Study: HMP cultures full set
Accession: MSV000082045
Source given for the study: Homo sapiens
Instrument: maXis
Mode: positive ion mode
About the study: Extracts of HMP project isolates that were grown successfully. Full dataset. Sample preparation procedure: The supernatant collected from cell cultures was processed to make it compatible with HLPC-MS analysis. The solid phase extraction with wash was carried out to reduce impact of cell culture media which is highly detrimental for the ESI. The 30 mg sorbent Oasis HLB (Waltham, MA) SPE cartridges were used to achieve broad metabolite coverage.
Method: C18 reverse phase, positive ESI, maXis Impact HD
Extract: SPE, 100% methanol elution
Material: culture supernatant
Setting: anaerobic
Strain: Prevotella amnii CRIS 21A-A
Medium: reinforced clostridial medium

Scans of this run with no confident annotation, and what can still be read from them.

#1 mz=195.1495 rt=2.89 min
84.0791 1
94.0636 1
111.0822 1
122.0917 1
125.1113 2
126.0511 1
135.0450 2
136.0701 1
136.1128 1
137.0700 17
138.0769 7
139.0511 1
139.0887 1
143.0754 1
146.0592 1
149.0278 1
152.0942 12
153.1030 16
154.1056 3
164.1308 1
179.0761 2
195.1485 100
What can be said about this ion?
Tentative composition C11H19N2O+. This scan alone may not settle the call.
Fragment ions: 195.1485 = C11H19N2O+ (precursor); 153.1030 = C8H13N2O+ (loss of C3H6); 152.0942 = C8H12N2O+•; 137.0700 = C7H9N2O+ (loss of C4H10); 136.1128 = C9H14N+ (loss of C2H5NO)

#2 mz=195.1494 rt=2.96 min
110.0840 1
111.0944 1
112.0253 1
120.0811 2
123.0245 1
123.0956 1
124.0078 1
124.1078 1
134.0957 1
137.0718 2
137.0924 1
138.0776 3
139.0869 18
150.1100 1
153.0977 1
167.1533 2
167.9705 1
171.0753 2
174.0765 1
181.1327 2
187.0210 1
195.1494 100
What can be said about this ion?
Tentative composition C11H19N2O+.
Fragment ions: 195.1494 = C11H19N2O+ (precursor); 181.1327 = C10H17N2O+ (loss of CH2); 167.1533 = C10H19N2+ (loss of CO); 139.0869 = C7H11N2O+ (loss of C4H8); 138.0776 = C7H10N2O+•; 137.0718 = C7H9N2O+ (loss of C4H10); 134.0957 = C9H12N+ (loss of C2H7NO); 120.0811 = C8H10N+ (loss of C3H9NO)

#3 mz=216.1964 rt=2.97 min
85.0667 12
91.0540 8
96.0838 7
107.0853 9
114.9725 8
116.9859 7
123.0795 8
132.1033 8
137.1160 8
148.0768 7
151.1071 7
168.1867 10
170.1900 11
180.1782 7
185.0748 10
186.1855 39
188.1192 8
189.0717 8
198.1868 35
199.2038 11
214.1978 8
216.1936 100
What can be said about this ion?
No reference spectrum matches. No formula scored well. Losses from the precursor: H2O to 198.1868, CH2O to 186.1855, CH2O2 to 170.1900. Small ions: 170.1900 C11H24N+.

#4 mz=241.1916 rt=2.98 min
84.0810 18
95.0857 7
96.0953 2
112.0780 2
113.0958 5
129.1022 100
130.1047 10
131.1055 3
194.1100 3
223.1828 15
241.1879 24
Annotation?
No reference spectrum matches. Tentative formulas, best first: C13H25N2O2+ 0.90. If C13H25N2O2+: peaks explained: 129.1022 C6H13N2O+, 113.0958 C7H13O+, 95.0857 C7H11+, 84.0810 C5H10N+.

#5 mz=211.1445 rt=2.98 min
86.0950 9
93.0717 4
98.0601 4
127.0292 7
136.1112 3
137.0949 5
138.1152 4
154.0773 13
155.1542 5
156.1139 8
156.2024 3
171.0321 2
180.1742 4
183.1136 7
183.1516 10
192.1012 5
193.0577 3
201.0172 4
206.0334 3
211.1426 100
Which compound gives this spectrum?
Tentative composition C11H19N2O2+.

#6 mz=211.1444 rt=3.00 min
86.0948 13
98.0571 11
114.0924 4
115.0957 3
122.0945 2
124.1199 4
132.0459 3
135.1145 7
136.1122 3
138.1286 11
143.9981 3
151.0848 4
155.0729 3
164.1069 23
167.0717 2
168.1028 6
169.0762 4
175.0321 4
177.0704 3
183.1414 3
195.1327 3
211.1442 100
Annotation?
Likely formula C11H18N2O2 ([M+H]+, ion C11H19N2O2+).

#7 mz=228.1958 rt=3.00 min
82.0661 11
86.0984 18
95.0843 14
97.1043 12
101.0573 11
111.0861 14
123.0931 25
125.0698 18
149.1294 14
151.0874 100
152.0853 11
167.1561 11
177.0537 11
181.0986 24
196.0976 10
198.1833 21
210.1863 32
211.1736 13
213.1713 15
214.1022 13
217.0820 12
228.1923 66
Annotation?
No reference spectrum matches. No formula scored well. Losses from the precursor: H2O to 210.1863. Small ions: 82.0661 C5H8N+.

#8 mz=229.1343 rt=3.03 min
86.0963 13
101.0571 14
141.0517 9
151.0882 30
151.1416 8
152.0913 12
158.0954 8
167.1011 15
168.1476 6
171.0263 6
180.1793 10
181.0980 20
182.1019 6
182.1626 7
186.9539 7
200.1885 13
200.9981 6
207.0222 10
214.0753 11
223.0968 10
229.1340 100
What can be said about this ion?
The ion is C14H17N2O+. This scan alone may not settle the call. Much of the strong signal is not assigned to this ion.

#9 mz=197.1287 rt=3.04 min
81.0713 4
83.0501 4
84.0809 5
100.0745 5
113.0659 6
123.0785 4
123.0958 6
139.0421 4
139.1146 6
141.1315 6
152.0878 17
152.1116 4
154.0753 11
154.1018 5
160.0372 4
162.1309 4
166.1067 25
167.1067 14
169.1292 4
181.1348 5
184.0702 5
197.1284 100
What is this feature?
Tentative composition C10H17N2O2+.

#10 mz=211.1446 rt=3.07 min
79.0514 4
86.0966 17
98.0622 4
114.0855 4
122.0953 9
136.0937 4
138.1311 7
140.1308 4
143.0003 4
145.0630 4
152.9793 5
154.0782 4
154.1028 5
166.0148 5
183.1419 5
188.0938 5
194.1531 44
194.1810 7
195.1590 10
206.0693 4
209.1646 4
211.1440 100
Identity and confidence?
Tentative composition C11H19N2O2+.

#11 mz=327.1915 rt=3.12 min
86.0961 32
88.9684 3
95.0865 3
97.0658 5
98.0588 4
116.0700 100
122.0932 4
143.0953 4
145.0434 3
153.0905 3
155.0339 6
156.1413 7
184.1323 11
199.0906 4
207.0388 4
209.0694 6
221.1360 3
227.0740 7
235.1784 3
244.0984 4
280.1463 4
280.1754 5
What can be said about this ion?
Tentative composition C16H27N2O5+.
Fragment ions: 184.1323 = C10H18NO2+; 155.0339 = C7H7O4+; 116.0700 = C5H10NO2+; 97.0658 = C6H9O+; 86.0961 = C5H12N+

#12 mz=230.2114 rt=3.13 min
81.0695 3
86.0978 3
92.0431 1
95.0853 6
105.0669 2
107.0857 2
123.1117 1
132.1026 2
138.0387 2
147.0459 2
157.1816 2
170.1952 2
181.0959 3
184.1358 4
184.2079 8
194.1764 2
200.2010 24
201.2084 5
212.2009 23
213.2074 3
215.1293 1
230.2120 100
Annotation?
Likely formula C13H27NO2 ([M+H]+, ion C13H28NO2+).
Fragment ions: 230.2120 = C13H28NO2+ (precursor); 212.2009 = C13H26NO+ (loss of H2O); 200.2010 = C12H26NO+ (loss of CH2O); 132.1026 = C6H14NO2+ (loss of C7H14); 107.0857 = C8H11+; 95.0853 = C7H11+; 81.0695 = C6H9+
Ranked candidates for C13H27NO2 [M+H]+: CCCCCCCCCCC(=O)C(N)CO (in silico), p=14%; other, p=86%

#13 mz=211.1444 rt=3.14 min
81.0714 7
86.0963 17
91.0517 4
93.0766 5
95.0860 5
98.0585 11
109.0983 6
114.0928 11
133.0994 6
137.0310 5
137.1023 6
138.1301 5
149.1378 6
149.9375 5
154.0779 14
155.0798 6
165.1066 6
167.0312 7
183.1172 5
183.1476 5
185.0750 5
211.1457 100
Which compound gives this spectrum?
The ion is C11H19N2O2+. This scan alone may not settle the call.

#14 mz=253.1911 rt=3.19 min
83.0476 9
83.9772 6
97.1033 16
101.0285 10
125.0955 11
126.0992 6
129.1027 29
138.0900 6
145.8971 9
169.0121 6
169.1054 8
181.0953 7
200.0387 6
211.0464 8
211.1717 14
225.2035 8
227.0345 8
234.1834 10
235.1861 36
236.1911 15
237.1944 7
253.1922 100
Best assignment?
Tentative composition C14H25N2O2+.

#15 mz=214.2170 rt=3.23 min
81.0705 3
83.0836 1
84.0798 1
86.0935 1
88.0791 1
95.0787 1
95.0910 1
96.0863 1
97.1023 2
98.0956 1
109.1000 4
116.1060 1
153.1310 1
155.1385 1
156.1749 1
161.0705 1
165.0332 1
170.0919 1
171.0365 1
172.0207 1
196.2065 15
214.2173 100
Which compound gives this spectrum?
Likely formula C13H27NO ([M+H]+, ion C13H28NO+).
Fragment ions: 214.2173 = C13H28NO+ (precursor); 196.2065 = C13H26N+ (loss of H2O); 156.1749 = C10H22N+ (loss of C3H6O); 116.1060 = C6H14NO+ (loss of C7H14); 109.1000 = C8H13+; 98.0956 = C6H12N+; 97.1023 = C7H13+; 84.0798 = C5H10N+; 81.0705 = C6H9+

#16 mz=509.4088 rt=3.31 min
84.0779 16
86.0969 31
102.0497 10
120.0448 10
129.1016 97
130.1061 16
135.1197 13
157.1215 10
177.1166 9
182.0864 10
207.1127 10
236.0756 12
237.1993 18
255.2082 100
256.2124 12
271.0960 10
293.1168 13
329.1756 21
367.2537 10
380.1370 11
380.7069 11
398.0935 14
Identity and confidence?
Tentative composition C28H53N4O4+. This scan alone may not settle the call.
Fragment ions: 255.2082 = C14H27N2O2+; 207.1127 = C11H15N2O2+; 157.1215 = C9H17O2+; 129.1016 = C6H13N2O+; 120.0448 = C7H6NO+; 86.0969 = C5H12N+

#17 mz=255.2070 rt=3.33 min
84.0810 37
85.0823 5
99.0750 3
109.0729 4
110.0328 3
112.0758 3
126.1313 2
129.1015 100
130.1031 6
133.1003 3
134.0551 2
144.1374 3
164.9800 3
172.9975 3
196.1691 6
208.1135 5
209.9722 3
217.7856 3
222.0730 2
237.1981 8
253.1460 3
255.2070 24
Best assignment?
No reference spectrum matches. Tentative formulas, best first: C14H27N2O2+ 0.88. If C14H27N2O2+: main product ions: 196.1691 C12H22NO+, 129.1015 C6H13N2O+, 84.0810 C5H10N+.

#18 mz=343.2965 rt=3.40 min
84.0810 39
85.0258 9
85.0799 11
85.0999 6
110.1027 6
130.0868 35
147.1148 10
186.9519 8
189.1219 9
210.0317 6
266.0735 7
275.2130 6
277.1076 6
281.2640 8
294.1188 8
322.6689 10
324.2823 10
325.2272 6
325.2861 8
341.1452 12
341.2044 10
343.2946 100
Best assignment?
The ion is C19H39N2O3+.

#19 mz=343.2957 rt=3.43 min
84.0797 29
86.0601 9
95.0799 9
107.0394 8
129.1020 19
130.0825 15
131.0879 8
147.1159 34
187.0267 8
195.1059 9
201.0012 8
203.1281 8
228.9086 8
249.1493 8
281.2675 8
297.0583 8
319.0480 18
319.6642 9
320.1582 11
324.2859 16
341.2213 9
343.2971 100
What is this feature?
The ion is C19H39N2O3+.

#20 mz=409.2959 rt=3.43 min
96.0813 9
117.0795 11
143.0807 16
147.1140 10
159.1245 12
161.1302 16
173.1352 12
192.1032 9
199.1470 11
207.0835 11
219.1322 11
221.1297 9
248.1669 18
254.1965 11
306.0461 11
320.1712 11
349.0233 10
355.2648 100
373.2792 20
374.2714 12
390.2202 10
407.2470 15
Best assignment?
Tentative composition C24H41O5+. Much of the strong signal is not assigned to this ion.

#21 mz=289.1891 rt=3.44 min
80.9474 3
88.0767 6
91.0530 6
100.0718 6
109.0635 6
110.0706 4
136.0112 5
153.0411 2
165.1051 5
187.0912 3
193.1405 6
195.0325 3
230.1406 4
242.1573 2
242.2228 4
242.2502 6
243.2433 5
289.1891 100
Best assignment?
Tentative composition C15H26N2NaO2+. This ion alone may not settle the call.

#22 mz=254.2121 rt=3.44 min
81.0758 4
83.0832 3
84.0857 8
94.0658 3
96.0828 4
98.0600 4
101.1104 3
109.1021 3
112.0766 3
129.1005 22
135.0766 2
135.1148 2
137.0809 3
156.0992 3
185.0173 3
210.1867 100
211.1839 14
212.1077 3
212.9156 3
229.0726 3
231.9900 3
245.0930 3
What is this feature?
Tentative composition C15H28NO2+.
Fragment ions: 210.1867 = C13H24NO+ (loss of C2H4O); 98.0600 = C5H8NO+
